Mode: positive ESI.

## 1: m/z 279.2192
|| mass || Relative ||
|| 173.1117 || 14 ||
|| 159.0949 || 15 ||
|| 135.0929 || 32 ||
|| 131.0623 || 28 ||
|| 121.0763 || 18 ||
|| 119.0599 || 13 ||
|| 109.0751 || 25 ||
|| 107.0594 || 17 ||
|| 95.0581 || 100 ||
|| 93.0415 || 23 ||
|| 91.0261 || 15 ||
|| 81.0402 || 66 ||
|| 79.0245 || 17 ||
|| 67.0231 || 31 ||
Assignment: Small ions: 121.0763 C7H9N2+, 119.0599 C7H7N2+. No confident formula. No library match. tR 5.0 min.

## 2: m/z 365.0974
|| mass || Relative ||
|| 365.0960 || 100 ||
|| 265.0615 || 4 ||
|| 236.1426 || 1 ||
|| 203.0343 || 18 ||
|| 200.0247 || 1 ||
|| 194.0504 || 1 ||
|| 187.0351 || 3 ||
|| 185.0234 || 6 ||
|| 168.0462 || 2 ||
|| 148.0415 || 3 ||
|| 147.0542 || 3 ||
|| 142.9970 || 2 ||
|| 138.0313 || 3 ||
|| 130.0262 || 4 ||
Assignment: Small ions: 142.9970 C5H3O5+. No confident formula. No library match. tR 0.3 min.

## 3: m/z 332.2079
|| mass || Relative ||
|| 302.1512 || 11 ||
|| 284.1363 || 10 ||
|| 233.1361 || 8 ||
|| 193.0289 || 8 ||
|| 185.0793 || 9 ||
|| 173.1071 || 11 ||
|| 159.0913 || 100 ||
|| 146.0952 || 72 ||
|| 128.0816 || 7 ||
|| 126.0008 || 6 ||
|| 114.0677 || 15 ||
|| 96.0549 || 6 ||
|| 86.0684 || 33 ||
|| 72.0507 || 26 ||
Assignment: Small ions: 173.1071 C11H13N2+, 159.0913 C10H11N2+, 128.0816 C5H10N3O+, 96.0549 C4H6N3+. Often a marker: 159.0913 (tryptophan immonium); isomers are possible. No confident formula. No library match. tR 2.9 min.

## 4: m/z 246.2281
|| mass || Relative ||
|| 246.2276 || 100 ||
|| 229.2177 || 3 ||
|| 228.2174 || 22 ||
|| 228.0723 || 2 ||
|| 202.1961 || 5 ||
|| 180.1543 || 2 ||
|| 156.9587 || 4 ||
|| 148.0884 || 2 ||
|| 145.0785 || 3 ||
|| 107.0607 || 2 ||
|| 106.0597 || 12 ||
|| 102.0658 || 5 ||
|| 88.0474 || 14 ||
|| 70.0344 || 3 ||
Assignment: Mass differences fit H2O to 228.2174. Small ions: 102.0658 C3H8N3O+. No confident formula. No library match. tR 3.8 min.

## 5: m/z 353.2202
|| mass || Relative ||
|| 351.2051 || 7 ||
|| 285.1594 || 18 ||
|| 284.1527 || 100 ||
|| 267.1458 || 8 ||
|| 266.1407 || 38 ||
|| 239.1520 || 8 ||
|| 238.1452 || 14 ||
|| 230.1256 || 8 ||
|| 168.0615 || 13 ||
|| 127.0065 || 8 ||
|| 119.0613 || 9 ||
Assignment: Tentative composition C20H30N2NaO2+. This scan alone may not settle the call. Estimated probability 0.69. tR 3.9 min.
Fragment ions: 239.1520 = C14H20N2Na+ (C6H10O2 lost); 238.1452 = C14H19N2Na+•; 119.0613 = C7H7N2+

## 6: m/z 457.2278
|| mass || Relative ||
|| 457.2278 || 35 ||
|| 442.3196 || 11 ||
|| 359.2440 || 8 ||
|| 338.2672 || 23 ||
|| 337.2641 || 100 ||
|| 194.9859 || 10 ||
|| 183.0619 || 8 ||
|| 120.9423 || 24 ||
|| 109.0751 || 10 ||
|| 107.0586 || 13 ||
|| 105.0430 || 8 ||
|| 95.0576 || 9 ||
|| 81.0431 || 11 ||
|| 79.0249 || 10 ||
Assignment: No confident formula. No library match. tR 5.0 min.

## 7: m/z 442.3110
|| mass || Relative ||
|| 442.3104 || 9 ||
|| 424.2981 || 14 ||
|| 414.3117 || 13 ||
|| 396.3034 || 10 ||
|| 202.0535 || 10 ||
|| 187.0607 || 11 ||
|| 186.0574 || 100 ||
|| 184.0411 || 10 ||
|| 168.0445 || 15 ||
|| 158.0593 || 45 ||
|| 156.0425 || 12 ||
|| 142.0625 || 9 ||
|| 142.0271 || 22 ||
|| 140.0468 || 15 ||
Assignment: Mass differences fit H2O to 424.2981, CH2O2 to 396.3034. Formula candidates: C23H44N3O3S+ (69% of fragment height). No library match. tR 5.3 min.

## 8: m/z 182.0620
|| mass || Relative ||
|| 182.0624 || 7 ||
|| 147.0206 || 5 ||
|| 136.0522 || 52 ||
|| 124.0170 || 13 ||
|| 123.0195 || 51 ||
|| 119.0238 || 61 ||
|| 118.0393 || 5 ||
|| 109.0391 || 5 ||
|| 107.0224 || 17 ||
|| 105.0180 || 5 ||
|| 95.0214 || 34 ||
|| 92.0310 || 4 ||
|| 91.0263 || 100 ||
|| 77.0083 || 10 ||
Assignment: No confident formula. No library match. tR 0.4 min.

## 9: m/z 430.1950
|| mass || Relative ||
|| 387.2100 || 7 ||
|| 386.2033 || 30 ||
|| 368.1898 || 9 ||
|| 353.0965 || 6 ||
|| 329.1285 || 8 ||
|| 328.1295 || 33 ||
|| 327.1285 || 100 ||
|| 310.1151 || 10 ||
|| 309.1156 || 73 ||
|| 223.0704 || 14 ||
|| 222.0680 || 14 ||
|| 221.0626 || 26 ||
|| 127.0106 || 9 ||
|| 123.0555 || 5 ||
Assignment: Mass differences fit CO2 to 386.2033. Small ions: 123.0555 C6H7N2O+. No confident formula. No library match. tR 2.0 min.

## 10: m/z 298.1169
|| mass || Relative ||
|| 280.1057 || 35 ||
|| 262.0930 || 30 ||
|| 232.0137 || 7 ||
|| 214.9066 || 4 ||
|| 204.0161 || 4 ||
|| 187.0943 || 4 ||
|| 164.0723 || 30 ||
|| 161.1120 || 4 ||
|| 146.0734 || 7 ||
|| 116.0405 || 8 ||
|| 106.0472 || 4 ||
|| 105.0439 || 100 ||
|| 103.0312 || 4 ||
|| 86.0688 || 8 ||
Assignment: Mass differences fit H2O to 280.1057. Small ions: 105.0439 C6H5N2+. No confident formula. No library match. tR 1.0 min.

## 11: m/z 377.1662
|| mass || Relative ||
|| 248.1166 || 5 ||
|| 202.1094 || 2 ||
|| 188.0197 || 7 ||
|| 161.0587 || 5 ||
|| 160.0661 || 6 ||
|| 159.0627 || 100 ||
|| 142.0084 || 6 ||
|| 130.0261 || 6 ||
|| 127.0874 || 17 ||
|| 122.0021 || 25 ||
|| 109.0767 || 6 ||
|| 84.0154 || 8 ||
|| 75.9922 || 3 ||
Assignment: Small ions: 127.0874 C6H11N2O+, 109.0767 C6H9N2+. No confident formula. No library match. tR 3.2 min.

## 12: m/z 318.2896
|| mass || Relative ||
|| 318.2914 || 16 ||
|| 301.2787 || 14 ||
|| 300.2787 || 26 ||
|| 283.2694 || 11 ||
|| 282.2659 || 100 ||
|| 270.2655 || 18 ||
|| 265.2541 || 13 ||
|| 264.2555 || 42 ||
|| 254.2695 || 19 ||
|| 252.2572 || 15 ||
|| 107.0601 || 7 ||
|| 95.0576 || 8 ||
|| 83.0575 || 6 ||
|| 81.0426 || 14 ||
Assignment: Mass differences fit H2O to 300.2787. Small ions: 107.0601 C6H7N2+. No confident formula. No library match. tR 4.6 min.

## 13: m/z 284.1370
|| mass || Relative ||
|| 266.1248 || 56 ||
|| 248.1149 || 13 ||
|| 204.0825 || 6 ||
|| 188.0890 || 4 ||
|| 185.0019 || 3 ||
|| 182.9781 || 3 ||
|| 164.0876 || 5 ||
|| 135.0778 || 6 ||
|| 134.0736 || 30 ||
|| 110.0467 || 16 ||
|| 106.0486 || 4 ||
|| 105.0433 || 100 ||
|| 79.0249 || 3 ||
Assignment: Mass differences fit H2O to 266.1248, 2 H2O to 248.1149. No confident formula. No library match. tR 0.8 min.

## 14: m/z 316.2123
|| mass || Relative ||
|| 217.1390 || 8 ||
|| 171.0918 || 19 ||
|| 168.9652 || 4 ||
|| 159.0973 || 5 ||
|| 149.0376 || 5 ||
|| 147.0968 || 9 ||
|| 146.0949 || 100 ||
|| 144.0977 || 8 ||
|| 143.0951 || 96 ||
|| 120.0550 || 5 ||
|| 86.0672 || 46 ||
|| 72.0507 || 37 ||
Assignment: Small ions: 171.0918 C11H11N2+, 120.0550 C6H6N3+. No confident formula. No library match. tR 2.9 min.

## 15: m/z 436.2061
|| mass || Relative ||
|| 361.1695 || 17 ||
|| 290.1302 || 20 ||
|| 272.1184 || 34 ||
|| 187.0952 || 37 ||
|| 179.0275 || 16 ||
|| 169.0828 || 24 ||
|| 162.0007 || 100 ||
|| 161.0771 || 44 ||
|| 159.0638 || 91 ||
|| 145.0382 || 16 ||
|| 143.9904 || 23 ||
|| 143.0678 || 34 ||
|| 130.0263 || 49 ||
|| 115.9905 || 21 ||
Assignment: No confident formula. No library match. tR 3.1 min.

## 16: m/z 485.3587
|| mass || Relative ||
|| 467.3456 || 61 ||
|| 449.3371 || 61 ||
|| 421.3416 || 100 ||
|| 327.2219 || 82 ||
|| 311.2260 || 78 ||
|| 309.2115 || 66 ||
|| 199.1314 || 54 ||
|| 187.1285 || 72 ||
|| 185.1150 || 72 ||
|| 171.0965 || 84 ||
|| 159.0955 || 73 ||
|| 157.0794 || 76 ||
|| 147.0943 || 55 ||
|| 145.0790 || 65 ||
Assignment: Mass differences fit H2O to 467.3456, 2 H2O to 449.3371, CH2O2 + H2O to 421.3416. No confident formula. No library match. tR 5.0 min.

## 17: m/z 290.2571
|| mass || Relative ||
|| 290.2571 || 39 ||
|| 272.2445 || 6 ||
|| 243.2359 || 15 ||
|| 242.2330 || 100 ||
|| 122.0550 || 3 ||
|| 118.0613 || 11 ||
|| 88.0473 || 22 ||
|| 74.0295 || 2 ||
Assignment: No confident formula. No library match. tR 4.2 min.

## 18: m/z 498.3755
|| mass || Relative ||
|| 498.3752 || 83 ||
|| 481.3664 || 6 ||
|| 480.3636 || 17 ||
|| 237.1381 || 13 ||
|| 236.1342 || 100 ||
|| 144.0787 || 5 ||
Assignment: Mass differences fit H2O to 480.3636. No confident formula. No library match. tR 5.1 min.

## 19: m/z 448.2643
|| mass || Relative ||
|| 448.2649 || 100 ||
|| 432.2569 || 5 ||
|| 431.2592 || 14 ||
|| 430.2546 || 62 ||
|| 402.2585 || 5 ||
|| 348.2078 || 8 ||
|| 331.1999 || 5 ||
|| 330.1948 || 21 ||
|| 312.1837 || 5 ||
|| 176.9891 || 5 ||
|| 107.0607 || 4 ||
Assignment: Formula candidates: C24H38N3O3S+ (87% of fragment height). The first would be C24H37N3O3S as [M+H]+. Assuming C24H38N3O3S+: assigned ions: 430.2546 C24H36N3O2S+, 402.2585 C23H36N3OS+, 348.2078 C22H26N3O+, 330.1948 C22H24N3+, 107.0607 C6H7N2+. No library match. tR 3.5 min.

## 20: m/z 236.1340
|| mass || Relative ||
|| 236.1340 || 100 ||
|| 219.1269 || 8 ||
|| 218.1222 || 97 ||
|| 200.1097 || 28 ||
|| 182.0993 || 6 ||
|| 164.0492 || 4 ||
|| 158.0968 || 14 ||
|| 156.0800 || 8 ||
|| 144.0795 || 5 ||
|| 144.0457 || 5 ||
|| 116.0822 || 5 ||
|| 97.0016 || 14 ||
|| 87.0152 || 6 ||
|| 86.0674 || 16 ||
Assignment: Mass differences fit H2O to 218.1222. No confident formula. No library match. tR 0.4 min.

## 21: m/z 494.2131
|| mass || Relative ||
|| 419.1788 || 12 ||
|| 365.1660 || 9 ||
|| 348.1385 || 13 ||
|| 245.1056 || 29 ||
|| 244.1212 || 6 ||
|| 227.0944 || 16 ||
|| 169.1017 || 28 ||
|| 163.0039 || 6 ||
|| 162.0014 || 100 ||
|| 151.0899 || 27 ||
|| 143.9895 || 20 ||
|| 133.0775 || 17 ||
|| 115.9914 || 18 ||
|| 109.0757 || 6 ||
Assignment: Mass differences fit C2H5NO2 to 419.1788. Small ions: 169.1017 C13H13+, 109.0757 C6H9N2+. No confident formula. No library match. tR 2.8 min.

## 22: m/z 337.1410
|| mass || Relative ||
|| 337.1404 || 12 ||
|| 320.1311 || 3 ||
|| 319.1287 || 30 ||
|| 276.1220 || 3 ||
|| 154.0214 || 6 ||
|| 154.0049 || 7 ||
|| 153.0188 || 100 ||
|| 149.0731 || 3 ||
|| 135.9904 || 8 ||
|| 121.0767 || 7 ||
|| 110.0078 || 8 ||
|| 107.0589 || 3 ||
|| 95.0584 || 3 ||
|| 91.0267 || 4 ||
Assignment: Mass differences fit H2O to 319.1287. Formula candidates: C16H21N2O6+ (72% of fragment height). The first would be C16H20N2O6 as [M+H]+. Assuming C16H21N2O6+: main product ions: 319.1287 C16H19N2O5+, 153.0188 C7H5O4+, 121.0767 C7H9N2+, 110.0078 CH4NO5+. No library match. tR 2.8 min.

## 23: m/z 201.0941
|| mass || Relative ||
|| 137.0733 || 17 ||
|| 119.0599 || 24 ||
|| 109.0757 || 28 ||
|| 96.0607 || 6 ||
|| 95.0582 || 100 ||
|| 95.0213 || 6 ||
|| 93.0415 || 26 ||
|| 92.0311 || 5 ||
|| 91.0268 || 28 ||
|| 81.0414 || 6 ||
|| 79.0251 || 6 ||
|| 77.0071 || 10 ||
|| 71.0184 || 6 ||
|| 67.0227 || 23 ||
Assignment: No confident formula. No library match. tR 3.3 min.

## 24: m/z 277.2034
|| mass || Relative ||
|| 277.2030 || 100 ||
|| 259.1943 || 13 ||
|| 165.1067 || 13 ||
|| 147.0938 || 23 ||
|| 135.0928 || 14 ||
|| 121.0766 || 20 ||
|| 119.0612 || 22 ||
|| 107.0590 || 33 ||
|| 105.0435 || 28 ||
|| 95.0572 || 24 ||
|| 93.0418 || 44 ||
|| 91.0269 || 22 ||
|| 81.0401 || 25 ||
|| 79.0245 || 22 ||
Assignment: No confident formula. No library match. tR 4.1 min.

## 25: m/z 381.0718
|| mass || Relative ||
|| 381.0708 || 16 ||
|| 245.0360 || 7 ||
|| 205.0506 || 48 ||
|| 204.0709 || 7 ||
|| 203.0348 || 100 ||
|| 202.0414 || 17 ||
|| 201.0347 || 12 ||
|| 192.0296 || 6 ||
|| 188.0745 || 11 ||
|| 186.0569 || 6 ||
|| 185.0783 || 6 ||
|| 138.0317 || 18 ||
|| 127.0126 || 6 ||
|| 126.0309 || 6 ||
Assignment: Likely inorganic or metal-containing ion. This scan alone may not settle the call. Estimated probability 0.68. tR 0.3 min.

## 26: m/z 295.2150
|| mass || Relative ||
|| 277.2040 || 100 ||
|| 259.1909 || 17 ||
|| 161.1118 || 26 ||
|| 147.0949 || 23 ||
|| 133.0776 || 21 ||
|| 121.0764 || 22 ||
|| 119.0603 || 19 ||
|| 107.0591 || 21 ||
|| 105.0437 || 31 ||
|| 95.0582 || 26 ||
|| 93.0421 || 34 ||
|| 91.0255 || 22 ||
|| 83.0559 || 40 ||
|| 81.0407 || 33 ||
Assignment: Mass differences fit H2O to 277.2040. Small ions: 121.0764 C7H9N2+, 119.0603 C7H7N2+. No confident formula. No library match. tR 4.1 min.

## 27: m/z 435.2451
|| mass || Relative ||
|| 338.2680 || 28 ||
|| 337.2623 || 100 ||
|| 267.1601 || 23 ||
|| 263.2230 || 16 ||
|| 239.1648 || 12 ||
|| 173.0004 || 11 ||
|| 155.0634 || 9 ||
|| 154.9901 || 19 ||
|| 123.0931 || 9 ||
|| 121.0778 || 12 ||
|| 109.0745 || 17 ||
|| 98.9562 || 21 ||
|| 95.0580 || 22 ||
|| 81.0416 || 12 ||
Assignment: No confident formula. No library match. tR 5.0 min.

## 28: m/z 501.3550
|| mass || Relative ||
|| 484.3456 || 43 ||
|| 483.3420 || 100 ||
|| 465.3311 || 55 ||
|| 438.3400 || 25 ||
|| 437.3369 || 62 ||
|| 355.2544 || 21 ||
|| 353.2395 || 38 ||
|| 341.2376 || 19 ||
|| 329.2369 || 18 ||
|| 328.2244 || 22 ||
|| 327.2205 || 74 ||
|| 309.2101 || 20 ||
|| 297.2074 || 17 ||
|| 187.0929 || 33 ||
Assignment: Mass differences fit H2O to 483.3420, 2 H2O to 465.3311, CH2O2 + H2O to 437.3369. No confident formula. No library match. tR 4.7 min.

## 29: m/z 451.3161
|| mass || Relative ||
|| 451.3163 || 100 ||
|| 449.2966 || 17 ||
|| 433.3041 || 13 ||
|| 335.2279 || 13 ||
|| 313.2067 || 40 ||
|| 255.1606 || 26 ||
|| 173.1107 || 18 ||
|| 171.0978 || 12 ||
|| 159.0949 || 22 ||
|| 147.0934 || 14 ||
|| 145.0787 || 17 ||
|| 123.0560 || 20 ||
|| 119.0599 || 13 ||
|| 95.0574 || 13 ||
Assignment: Mass differences fit H2O to 433.3041. Small ions: 119.0599 C7H7N2+. No confident formula. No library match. tR 5.3 min.

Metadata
Organism: Postia ptychogaster
Acquired on: impact HD
Sample: extract: methanol; setting: wild collected, mushroom festival, rural; material: mushroom fruiting body tissue
Data set: Mount Pisgah Mushrooms 2019 Samples
Tags: Mushrooms, Mount Pisgah
